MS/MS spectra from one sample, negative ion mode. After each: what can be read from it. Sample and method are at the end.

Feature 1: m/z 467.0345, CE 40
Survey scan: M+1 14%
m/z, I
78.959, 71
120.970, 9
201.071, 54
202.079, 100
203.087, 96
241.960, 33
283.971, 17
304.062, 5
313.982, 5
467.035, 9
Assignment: Likely Cdp-ethanolamine, NCCOP(=O)(O)OP(=O)(O)OCC1OC(n2ccc(N)nc2=O)C(O)C1O (C11H20N4O11P2, [M+Na-2H]-). This ion alone may not settle the call. Confidence 0.76. RT = 346 s.
Peak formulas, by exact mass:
467.035 C11H18N4NaO11P2- precursor
120.970 C2H2O4P-
78.959 O3P- metaphosphate

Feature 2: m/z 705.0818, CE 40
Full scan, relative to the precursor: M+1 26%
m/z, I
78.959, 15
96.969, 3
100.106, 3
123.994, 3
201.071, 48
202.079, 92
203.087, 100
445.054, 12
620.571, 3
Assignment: Formula candidates: C25H26N2O20P-, score 0.26. RT = 347 s

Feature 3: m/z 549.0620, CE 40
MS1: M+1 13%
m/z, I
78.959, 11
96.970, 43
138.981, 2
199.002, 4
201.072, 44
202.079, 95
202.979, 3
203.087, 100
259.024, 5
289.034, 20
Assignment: Formula candidates: C14H23N4O15P2-, score 0.56. If right, neutral C14H24N4O15P2, [M-H]-. If C14H23N4O15P2-: peaks explained: 289.034 C8H10N4O6P-, 259.024 C7H8N4O5P-, 96.970 H2O4P-, 78.959 O3P-. RT = 348 s

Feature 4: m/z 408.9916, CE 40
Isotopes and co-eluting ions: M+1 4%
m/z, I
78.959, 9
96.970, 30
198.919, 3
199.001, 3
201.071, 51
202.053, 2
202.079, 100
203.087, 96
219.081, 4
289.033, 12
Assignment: Ion formula probably C7H16NaO14P2-. This ion alone may not settle the call. Much of the strong signal is not assigned to this ion. RT = 348 s

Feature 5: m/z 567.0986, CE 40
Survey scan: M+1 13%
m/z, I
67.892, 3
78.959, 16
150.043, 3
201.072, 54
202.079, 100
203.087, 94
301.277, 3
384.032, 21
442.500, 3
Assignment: Formula candidates: C16H29N2O16P2-, score 0.82. If right, neutral C16H30N2O16P2, [M-H]-. RT = 352 s

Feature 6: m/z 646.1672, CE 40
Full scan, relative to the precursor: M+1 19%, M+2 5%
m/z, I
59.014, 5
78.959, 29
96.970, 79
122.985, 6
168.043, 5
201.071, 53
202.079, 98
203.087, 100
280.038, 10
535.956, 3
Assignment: Formula candidates: C30H33NO13P-, score 0.32. RT = 353 s

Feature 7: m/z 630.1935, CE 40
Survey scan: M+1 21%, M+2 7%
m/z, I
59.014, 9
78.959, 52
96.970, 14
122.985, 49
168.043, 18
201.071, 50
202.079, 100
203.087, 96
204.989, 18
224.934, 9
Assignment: No confident match or formula. RT = 353 s

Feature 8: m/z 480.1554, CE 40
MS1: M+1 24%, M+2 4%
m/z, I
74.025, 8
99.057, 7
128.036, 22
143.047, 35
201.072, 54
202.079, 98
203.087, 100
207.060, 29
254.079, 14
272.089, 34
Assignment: Not annotated. RT = 354 s

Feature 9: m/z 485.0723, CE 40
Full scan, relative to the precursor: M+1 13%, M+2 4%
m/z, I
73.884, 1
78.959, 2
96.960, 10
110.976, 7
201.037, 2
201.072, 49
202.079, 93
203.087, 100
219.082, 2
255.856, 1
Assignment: Formula candidates: C26H18N2O4PS-, score 0.08. RT = 357 s

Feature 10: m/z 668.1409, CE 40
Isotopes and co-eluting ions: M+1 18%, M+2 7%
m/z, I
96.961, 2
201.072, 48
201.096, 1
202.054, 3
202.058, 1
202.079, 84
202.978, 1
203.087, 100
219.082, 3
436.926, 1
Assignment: Formula candidates: C17H39N3O18PS2-, score 0.39. RT = 357 s

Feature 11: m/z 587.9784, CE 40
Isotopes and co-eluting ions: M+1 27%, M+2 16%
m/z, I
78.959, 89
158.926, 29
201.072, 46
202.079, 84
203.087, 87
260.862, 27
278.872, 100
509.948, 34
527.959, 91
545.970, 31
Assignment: Reads as inorganic or metal-containing ion. Confidence 0.80. RT = 360 s

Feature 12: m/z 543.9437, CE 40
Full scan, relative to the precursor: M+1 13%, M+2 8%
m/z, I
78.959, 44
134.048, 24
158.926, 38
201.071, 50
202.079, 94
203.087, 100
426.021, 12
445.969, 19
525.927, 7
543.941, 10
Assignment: Mass differences fit H3PO4 to 445.969. RT = 360 s

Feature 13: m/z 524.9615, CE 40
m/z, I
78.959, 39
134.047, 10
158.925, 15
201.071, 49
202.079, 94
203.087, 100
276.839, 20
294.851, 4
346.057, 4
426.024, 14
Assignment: Reads as multiply charged ion. This ion alone may not settle the call. Confidence 0.90. RT = 361 s

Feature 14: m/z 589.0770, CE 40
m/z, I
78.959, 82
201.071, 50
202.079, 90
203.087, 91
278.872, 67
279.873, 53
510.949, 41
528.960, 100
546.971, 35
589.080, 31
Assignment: Ion formula C16H24N5O15P2-; adduct and structure open. What was isolated is the M+1 isotope of that ion. The spectrum may be mixed. RT = 361 s

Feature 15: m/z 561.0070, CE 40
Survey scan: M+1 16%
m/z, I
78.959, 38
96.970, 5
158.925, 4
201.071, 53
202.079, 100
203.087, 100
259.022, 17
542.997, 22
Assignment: Formula candidates: C23H14O15P-, score 0.86. If right, neutral C23H15O15P, [M-H]-. If C23H14O15P-: peaks explained: 542.997 C23H12O14P-, 96.970 H2O4P-, 78.959 O3P-. Mass differences fit H2O to 542.997. RT = 365 s

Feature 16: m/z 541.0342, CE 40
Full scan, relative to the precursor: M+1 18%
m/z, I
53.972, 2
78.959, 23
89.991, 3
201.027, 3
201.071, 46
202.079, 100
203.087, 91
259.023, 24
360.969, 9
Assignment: Formula candidates: C16H18N2O17P-, score 0.52. If right, neutral C16H19N2O17P, [M-H]-. If C16H18N2O17P-: assigned ions: 259.023 C6H12O9P-, 78.959 O3P-. RT = 366 s

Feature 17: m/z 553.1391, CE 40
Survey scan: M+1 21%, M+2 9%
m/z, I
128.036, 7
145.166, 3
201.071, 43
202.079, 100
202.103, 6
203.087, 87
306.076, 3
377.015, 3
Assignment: Formula candidates: C26H25N4O8S-, score 0.20. RT = 368 s

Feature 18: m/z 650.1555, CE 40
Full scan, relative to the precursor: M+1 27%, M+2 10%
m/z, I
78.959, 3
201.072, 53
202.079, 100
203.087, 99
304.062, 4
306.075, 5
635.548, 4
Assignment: Formula candidates: C29H34NO12P2-, score 0.64. If right, neutral C29H35NO12P2, [M-H]-. RT = 370 s

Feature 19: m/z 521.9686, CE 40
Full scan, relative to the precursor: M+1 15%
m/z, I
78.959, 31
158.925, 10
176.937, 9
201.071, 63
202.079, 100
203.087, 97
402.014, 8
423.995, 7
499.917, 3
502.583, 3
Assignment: Formula candidates: C12H14NO18P2-, score 0.87. If right, neutral C12H15NO18P2, [M-H]-. RT = 370 s

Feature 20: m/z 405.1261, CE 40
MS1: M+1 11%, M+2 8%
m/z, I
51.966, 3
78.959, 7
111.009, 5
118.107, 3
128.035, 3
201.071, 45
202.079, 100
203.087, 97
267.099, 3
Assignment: Formula candidates: C20H19F2N2O5-, score 0.08. RT = 371 s

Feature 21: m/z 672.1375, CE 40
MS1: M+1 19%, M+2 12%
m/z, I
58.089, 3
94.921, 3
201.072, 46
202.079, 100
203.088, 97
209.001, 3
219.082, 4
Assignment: Formula candidates: C20H35NO22P-, score 0.31. RT = 372 s

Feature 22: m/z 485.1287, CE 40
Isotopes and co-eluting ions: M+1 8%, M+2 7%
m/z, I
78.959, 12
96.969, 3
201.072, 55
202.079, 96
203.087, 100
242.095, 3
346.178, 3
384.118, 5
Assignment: Formula candidates: C15H26N4O12P-, score 0.23. RT = 372 s

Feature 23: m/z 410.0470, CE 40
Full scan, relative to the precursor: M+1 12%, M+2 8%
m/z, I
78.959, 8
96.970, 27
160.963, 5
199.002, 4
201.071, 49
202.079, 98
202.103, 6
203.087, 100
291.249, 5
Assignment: Probably not a sample metabolite as such: copper adduct ion, CuC11H23O12-. Confidence 0.57. RT = 373 s

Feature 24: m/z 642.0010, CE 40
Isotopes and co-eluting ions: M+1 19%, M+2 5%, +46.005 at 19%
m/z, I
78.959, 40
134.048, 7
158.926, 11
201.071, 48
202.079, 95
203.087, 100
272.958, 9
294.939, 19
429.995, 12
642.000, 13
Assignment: Likely formula C15H22N5O16P3 ([M+Na-2H]-, ion C15H20N5NaO16P3-). This ion alone may not settle the call. Confidence 0.88. RT = 374 s.
Peak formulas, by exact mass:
642.000 C15H20N5NaO16P3- precursor
294.939 C5H6NaO9P2-
134.048 C5H4N5-
78.959 O3P-

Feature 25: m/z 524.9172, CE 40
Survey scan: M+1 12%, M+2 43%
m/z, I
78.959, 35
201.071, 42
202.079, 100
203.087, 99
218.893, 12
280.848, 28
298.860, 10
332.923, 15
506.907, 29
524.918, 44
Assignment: Reads as inorganic or metal-containing ion. Confidence 0.65. RT = 376 s

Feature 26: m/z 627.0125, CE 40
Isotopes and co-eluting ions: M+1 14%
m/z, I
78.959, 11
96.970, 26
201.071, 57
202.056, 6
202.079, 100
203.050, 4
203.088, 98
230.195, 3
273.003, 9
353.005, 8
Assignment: Unknown. RT = 380 s

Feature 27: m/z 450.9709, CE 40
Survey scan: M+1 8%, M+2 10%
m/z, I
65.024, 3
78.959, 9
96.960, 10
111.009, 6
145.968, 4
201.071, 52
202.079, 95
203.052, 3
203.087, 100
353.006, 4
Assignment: Formula candidates: C16H12BrN4O5S-, score 0.13. RT = 380 s

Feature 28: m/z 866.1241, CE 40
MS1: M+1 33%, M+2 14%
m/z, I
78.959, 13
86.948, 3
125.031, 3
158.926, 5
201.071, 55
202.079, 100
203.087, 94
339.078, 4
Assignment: Ion formula probably C25H39N7O19P3S-. Likely class: Fatty Acyls. Confidence 0.66. RT = 382 s.
Ranked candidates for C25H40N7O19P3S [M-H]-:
Succinyl-CoA, CC(C)(COP(=O)(O)OP(=O)(O)OCC1OC(n2cnc3c(N)ncnc32)C(O)C1OP(=O)(O)O)C(O)C(=O)NCCC(=O)NCCSC(=O)CCC(=O)O (0.30)
Methylmalonyl-CoA, CC(C(=O)O)C(=O)SCCNC(=O)CCNC(=O)C(O)C(C)(C)COP(=O)(O)OP(=O)(O)OCC1OC(n2cnc3c(N)ncnc32)C(O)C1OP(=O)(O)O (0.05)
something else (0.65)
Peak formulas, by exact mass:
78.959 O3P-

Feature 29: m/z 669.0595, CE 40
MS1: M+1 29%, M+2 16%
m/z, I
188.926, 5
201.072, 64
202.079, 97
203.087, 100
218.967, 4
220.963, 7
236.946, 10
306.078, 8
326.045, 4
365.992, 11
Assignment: No annotation. RT = 385 s

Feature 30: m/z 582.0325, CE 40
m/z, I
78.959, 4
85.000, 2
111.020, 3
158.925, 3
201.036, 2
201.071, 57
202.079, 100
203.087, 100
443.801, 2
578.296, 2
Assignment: Formula candidates: C17H16N3O20-, score 0.21. RT = 388 s

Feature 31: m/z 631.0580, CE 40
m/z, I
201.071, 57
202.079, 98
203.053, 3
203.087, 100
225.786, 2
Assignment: Formula candidates: C27H19O18-, score 0.57. If right, neutral C27H20O18, [M-H]-. RT = 388 s

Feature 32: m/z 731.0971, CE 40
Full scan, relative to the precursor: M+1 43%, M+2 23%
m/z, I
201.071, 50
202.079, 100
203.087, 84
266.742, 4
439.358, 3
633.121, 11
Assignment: Formula candidates: C39H24O13P-, score 0.19. Mass differences fit H3PO4 to 633.121. RT = 391 s

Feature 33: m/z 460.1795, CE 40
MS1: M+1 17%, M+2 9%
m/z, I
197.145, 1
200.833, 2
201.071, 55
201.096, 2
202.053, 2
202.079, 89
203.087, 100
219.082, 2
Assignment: Formula candidates: C24H30NO6S-, score 0.58. If right, neutral C24H31NO6S, [M-H]-. RT = 394 s

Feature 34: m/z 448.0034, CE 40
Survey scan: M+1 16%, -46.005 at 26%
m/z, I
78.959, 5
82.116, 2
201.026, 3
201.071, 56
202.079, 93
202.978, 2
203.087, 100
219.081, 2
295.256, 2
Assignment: Probably not a sample metabolite as such: copper adduct ion, CuC14H18O11Na-. Confidence 0.63. RT = 394 s

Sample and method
Acquired on: Thermo Orbitrap Exploris 120
Sample: run type: pooled QC; material: Colon; chromatography: HILIC; Premier ZHILIC column (2.1 × 100 mm, 1.7 μm)
Title: In Vivo Metabolic Flux Analysis of Glycolysis and the Pentose Phosphate Pathway Using U-¹³C-Glucose Stable Isotope Tracing
